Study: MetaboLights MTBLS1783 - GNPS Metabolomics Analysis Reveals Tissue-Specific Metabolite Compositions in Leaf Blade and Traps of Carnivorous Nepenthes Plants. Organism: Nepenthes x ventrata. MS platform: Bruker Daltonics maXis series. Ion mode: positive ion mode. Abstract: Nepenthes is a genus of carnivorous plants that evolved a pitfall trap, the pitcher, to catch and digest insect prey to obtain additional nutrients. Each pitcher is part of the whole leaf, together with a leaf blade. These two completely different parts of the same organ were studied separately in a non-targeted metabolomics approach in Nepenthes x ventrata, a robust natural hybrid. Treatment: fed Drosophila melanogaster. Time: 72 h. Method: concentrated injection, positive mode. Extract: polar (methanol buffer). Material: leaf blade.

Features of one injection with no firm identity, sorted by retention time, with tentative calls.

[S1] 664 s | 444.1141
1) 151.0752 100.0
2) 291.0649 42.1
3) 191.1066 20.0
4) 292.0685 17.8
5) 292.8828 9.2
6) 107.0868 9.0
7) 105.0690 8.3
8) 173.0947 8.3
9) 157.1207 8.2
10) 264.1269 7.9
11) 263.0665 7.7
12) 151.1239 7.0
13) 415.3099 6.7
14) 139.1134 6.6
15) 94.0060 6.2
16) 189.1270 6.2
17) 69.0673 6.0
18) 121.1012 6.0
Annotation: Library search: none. No formula scored well. Fragments with one fitting formula: 121.1012 C9H13+, 105.0690 C8H9+.

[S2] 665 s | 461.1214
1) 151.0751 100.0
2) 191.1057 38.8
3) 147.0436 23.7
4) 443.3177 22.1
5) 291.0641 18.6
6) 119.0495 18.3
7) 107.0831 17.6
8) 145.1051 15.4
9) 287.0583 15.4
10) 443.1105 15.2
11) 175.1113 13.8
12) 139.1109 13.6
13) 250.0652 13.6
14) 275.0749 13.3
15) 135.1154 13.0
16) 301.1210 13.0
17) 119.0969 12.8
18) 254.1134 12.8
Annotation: Tentative composition C26H21O8+.

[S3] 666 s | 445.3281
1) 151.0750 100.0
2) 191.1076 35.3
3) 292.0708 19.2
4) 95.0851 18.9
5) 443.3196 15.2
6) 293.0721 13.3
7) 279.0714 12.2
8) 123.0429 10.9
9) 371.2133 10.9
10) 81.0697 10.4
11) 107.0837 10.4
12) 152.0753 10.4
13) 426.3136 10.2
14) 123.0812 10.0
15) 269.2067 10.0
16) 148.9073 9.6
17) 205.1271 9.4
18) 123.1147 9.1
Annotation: Tentative composition C28H45O4+. A better scan would help confirm this.

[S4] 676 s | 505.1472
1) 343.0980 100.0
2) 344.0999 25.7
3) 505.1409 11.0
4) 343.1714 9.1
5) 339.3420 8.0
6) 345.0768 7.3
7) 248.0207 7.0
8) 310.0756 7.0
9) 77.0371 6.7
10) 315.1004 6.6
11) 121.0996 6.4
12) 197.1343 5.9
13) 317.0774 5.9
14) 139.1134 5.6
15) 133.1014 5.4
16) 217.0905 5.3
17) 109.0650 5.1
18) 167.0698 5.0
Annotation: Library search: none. Formula candidates: C20H29N2O11S+ 0.27. Fragments with one fitting formula: 133.1014 C10H13+, 109.0650 C7H9O+.

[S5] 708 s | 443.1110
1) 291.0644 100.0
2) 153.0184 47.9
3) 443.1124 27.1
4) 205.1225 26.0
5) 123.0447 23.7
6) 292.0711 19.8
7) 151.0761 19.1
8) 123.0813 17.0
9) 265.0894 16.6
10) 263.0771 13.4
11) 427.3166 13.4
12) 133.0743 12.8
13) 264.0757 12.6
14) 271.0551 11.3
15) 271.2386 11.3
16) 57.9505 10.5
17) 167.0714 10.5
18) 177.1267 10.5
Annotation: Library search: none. No formula scored well.

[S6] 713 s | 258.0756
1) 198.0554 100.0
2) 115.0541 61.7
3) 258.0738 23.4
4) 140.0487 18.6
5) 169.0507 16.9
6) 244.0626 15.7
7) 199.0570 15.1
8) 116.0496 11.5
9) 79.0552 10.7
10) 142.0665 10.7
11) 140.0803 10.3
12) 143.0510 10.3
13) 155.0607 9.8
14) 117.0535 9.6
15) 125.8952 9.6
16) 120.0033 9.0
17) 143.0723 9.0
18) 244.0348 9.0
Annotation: The ion is C14H12NO4+. A better scan would help confirm this.

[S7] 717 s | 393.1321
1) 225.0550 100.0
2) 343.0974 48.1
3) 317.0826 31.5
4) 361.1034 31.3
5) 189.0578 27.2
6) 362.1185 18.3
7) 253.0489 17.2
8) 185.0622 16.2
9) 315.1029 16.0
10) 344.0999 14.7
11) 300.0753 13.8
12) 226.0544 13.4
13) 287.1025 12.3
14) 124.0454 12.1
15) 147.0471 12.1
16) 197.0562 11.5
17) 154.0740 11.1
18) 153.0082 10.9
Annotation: Tentative composition C23H21O6+. A better scan would help confirm this.

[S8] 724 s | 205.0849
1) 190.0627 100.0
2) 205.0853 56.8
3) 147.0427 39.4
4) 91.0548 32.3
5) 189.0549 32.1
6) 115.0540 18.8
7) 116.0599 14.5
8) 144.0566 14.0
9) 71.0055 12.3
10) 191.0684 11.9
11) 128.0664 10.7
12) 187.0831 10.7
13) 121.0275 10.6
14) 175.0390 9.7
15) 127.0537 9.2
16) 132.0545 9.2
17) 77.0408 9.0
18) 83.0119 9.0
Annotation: The ion is C12H13O3+. A better scan would help confirm this.

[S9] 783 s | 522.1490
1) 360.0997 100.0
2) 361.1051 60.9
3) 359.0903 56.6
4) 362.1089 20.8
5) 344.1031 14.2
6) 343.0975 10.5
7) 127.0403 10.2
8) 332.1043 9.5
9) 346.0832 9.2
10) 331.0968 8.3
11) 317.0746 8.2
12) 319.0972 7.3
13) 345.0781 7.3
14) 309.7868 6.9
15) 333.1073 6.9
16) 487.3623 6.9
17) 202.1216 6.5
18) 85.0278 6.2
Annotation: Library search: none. Formula candidates: C26H24N3O9+ 0.10. Fragments with one fitting formula: 85.0278 C4H5O2+.

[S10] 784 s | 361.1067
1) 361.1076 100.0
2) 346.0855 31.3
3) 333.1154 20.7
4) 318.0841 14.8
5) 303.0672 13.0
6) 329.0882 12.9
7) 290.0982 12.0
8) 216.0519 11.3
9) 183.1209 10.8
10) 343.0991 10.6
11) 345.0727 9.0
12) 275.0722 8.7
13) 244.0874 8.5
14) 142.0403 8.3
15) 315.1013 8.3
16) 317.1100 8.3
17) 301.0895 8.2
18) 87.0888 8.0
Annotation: Tentative composition C22H17O5+. A better scan would help confirm this.

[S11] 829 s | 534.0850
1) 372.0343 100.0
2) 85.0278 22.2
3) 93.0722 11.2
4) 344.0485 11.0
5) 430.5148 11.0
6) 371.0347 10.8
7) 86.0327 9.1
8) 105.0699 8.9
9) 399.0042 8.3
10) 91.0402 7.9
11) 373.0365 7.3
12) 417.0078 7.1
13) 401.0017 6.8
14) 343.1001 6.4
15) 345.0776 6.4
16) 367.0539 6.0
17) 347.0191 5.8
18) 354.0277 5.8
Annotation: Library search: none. No formula scored well. Losses from the precursor: C6H10O5 to 372.0343. Fragments with one fitting formula: 105.0699 C8H9+, 85.0278 C4H5O2+.

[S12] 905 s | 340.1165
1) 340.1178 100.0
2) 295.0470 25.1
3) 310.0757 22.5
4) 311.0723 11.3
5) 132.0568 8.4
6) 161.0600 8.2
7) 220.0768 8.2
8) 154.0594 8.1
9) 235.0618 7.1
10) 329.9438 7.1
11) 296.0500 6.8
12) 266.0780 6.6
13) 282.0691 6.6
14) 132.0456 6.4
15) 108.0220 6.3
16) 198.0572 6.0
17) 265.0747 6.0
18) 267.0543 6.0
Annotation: Tentative composition C19H18NO5+.

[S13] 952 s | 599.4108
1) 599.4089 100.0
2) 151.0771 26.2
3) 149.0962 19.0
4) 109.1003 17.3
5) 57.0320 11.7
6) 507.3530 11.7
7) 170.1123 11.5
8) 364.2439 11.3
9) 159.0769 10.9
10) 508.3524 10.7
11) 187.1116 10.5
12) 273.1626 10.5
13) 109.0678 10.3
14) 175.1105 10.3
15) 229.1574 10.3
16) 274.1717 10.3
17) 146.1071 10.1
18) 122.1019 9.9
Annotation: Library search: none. No formula scored well. Fragments with one fitting formula: 149.0962 C10H13O+, 109.1003 C8H13+.

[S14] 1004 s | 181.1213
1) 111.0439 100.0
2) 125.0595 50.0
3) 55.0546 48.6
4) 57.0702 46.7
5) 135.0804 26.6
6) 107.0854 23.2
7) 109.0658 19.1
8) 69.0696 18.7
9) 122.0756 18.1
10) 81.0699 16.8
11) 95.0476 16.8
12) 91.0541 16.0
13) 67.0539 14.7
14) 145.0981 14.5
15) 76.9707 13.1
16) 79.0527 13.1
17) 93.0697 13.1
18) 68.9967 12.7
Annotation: Ion C11H17O2+, likely [M+H]+ of C11H16O2; structure open.

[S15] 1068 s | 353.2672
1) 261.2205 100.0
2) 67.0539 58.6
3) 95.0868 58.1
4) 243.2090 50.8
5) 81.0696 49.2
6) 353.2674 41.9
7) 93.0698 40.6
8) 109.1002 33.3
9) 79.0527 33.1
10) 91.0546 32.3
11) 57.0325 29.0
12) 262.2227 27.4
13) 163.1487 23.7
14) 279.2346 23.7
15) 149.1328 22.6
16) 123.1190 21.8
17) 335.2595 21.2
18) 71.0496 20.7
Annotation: The ion is C21H37O4+.

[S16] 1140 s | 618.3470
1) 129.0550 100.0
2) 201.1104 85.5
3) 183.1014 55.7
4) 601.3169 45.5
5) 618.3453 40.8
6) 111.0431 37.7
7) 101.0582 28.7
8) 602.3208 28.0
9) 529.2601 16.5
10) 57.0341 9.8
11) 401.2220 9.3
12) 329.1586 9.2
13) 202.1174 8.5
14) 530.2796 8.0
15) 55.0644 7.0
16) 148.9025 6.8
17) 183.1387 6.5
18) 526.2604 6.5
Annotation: [M+NH4]+ of C30H48O12, probably (AA-BD)3 cyclic, O=C1CCCCC(=O)OCCCCOC(=O)CCCCC(=O)OCCCCOC(=O)CCCCC(=O)OCCCCO1. A better scan would help confirm this.
Ranked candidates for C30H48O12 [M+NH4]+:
- (AA-BD)3 cyclic, O=C1CCCCC(=O)OCCCCOC(=O)CCCCC(=O)OCCCCOC(=O)CCCCC(=O)OCCCCO1 (76%)
- something else (24%)

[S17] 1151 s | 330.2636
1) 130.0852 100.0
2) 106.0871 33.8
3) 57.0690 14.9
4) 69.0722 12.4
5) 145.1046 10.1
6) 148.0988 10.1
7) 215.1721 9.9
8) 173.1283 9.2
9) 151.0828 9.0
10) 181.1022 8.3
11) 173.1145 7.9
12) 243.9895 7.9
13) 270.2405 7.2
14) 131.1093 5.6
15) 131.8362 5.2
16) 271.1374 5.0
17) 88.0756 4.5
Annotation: Tentative composition C18H36NO4+.

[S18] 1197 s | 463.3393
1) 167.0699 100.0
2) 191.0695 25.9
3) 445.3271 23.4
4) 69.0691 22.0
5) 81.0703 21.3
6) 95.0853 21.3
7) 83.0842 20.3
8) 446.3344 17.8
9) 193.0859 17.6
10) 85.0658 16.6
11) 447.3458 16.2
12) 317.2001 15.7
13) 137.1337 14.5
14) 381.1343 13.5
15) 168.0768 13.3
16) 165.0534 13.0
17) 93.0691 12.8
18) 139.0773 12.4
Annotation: Tentative composition C28H47O5+.

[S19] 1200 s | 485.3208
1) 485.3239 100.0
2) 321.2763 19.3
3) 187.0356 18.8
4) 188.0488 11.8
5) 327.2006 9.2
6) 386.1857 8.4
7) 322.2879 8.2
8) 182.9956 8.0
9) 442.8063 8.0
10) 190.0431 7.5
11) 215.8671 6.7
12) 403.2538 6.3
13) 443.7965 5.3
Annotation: The ion is C28H46NaO5+. This ion alone may not settle the call.

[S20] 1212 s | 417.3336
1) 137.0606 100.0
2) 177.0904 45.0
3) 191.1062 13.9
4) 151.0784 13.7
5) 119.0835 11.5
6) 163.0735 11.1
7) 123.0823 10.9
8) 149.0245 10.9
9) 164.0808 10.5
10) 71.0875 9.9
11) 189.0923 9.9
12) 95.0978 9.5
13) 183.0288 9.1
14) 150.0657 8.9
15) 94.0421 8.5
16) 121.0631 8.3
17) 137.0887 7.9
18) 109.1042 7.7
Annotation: Ion C27H45O3+, likely [M+H]+ of C27H44O3; structure open.

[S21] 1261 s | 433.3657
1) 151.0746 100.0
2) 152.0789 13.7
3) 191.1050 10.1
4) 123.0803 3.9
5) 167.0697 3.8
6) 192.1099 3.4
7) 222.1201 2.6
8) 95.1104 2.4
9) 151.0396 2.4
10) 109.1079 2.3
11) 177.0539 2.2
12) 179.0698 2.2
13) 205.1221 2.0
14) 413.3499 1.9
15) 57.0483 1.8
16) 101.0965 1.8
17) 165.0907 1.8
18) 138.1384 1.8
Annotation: Tentative composition C28H49O3+. A better scan would help confirm this.
Ranked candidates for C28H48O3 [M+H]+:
- 13'-Hydroxy-gamma-tocopherol, Cc1c(O)cc2c(c1C)OC(C)(CCCC(C)CCCC(C)CCCC(C)CO)CC2 (10%)
- COc1cc2c(c(C)c1O)OC(C)(CCCC(C)CCCC(C)CCCC(C)C)CC2 (5%)
- Cc1c(C)c2c(c(O)c1O)CCC(C)(CCCC(C)CCCC(C)CCCC(C)C)O2 (4%)
- something else (81%)

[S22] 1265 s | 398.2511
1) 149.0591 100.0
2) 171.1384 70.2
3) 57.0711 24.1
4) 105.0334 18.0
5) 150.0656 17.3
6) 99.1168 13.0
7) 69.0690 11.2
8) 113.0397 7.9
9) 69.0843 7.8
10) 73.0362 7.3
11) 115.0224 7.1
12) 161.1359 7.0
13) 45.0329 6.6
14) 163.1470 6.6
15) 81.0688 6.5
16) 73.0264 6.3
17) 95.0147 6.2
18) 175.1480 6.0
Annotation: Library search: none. No formula scored well. Fragments with one fitting formula: 163.1470 C12H19+, 99.1168 C7H15+, 81.0688 C6H9+, 69.0690 C5H9+, 45.0329 C2H5O+.

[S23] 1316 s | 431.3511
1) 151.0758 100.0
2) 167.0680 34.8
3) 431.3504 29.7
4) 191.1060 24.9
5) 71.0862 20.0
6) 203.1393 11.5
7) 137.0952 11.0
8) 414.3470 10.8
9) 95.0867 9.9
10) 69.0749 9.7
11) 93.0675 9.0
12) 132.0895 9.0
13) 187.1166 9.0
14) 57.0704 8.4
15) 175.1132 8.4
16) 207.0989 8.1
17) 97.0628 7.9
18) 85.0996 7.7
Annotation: Tentative composition C28H47O3+.

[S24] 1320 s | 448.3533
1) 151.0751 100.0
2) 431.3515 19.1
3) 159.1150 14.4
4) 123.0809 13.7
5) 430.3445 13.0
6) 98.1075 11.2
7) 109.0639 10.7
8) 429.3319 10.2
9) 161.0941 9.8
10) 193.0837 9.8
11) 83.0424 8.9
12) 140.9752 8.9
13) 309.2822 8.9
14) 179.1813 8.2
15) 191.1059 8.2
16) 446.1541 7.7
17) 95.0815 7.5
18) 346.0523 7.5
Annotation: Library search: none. Formula candidates: C24H51NO4P+ 0.65. Top candidate: [M+H]+ of C24H50NO4P. Losses from the precursor: H2O to 430.3445.

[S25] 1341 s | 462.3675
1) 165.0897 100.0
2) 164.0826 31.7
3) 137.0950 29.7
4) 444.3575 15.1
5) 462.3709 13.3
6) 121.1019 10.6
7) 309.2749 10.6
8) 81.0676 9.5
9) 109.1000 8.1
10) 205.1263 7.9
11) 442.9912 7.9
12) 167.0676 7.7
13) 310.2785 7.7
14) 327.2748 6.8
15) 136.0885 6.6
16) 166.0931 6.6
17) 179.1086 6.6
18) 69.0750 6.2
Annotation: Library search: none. Formula candidates: C27H48N3O3+ 0.80; C25H53NO4P+ 0.20. Top candidate: [M+H]+ of C27H47N3O3. Losses from the precursor: H2O to 444.3575.
